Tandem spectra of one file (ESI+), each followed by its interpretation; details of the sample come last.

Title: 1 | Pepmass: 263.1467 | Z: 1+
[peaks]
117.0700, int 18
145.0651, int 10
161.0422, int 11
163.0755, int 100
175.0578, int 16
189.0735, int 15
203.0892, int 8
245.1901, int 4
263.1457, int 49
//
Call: Tentative composition C16H23OS+. This scan alone may not settle the call. RT = 597 s

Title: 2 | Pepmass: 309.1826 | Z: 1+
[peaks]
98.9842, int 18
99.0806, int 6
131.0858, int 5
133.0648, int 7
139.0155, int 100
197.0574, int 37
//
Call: Tentative composition C14H30O5P+. Estimated probability 0.59. RT = 594 s.
Annotated peaks: 197.0574 C6H14O5P+; 139.0155 C3H8O4P+; 133.0648 C9H9O+; 131.0858 C10H11+; 99.0806 C6H11O+; 98.9842 H4O4P+

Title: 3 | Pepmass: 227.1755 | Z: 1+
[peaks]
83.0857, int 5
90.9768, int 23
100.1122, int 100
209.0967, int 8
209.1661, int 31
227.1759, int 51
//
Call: [M+H]+ of C12H22N2O2; best candidate, uncertain: 1,8-diazacyclotetradecane-2,7-dione, O=C1CCCCC(=O)NCCCCCCN1. Estimated probability 0.65. RT = 539 s.
Annotated peaks: 227.1759 precursor; 100.1122 C6H14N+; 83.0857 C6H11+
Structure candidates for C12H22N2O2 [M+H]+, most likely first: 1,8-diazacyclotetradecane-2,7-dione, O=C1CCCCC(=O)NCCCCCCN1: 65%; something else: 35%

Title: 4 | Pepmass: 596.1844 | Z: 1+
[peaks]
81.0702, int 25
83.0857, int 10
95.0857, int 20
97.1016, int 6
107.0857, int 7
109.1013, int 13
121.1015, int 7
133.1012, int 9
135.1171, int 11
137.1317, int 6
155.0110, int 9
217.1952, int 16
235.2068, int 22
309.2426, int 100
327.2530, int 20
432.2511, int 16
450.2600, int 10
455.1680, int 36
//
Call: By mass alone: 135.1171 C10H15+, 133.1012 C10H13+, 121.1015 C9H13+, 109.1013 C8H13+, 107.0857 C8H11+, 97.1016 C7H13+, 95.0857 C7H11+, 83.0857 C6H11+, 81.0702 C6H9+. RT = 559 s

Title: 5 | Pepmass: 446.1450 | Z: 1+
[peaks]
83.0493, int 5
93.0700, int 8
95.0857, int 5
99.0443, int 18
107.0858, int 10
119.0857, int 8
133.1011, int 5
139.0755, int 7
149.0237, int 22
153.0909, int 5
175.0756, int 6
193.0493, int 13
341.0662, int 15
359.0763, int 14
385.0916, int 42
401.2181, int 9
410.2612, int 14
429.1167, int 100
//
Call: Likely formula C22H20O9 ([M+NH4]+, ion C22H24NO9+). Estimated probability 0.94. RT = 589 s.
Annotated peaks: 385.0916 C20H17O8+ (loss of C2H7NO); 359.0763 C18H15O8+ (loss of C4H9NO); 341.0662 C18H13O7+; 193.0493 C10H9O4+; 175.0756 C11H11O2+; 153.0909 C9H13O2+; 149.0237 C8H5O3+; 139.0755 C8H11O2+; 133.1011 C10H13+; 119.0857 C9H11+; 107.0858 C8H11+; 99.0443 C5H7O2+; 95.0857 C7H11+; 93.0700 C7H9+; 83.0493 C5H7O+
Structure candidates for C22H20O9 [M+NH4]+, most likely first: O=C1OCCOCCOC(=O)c2ccc(cc2)C(=O)OCCOC(=O)c2ccc1cc2: 26%; O=C1OCCOCCOC(=O)c2cccc(c2)C(=O)OCCOC(=O)c2cccc1c2: 12%; O=C1OCCOCCOC(=O)c2ccccc2C(=O)OCCOC(=O)c2ccccc21: 9%; something else: 53%

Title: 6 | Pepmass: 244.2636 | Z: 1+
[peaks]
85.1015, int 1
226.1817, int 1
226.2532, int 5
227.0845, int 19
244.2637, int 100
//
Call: Precursor loses H2O to 226.2532. By mass alone: 85.1015 C6H13+. RT = 550 s

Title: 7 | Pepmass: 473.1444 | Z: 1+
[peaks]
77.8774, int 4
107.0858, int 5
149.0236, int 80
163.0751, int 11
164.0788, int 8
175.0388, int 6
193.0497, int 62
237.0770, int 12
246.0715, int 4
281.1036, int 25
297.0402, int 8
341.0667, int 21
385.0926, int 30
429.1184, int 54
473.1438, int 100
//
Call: Tentatively O=C1OCCOCCOC(=O)c2ccc(cc2)C(=O)OCCOCCOC(=O)c2ccc1cc2 or a related isomer (C24H24O10, [M+H]+). Estimated probability 0.51. RT = 561 s.
Annotated peaks: 473.1438 precursor; 429.1184 C22H21O9+ (loss of C2H4O); 385.0926 C20H17O8+ (loss of C4H8O2); 341.0667 C18H13O7+; 297.0402 C16H9O6+; 237.0770 C12H13O5+; 193.0497 C10H9O4+; 175.0388 C10H7O3+; 163.0751 C10H11O2+; 149.0236 C8H5O3+; 107.0858 C8H11+
Structure candidates for C24H24O10 [M+H]+, most likely first: O=C1OCCOCCOC(=O)c2ccc(cc2)C(=O)OCCOCCOC(=O)c2ccc1cc2: 26%; O=C1OCCOCCOC(=O)c2ccccc2C(=O)OCCOCCOC(=O)c2ccccc21: 6%; something else: 68%

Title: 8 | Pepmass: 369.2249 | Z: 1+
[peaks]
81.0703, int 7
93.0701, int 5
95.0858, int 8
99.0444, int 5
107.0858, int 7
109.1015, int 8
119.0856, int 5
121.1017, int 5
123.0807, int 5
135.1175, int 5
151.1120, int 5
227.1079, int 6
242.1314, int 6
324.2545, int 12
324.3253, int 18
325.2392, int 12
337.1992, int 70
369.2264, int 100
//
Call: Likely formula C18H34O6 ([M+Na]+, ion C18H34NaO6+). Estimated probability 0.85. RT = 593 s.
Annotated peaks: 369.2264 precursor; 337.1992 C17H30NaO5+ (loss of CH4O); 151.1120 C10H15O+; 135.1175 C10H15+; 123.0807 C8H11O+; 121.1017 C9H13+; 119.0856 C9H11+; 109.1015 C8H13+; 107.0858 C8H11+; 99.0444 C5H7O2+; 95.0858 C7H11+; 93.0701 C7H9+; 81.0703 C6H9+

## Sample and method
Source given for the study: environmental samples
Mass spectrometer: Q Exactive
Study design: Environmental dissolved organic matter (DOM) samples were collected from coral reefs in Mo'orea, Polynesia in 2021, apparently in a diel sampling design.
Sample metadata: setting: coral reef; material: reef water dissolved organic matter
Dataset: Moorea2021 Diel PearlJam Recharge
Tags: Coral reefs, DOM
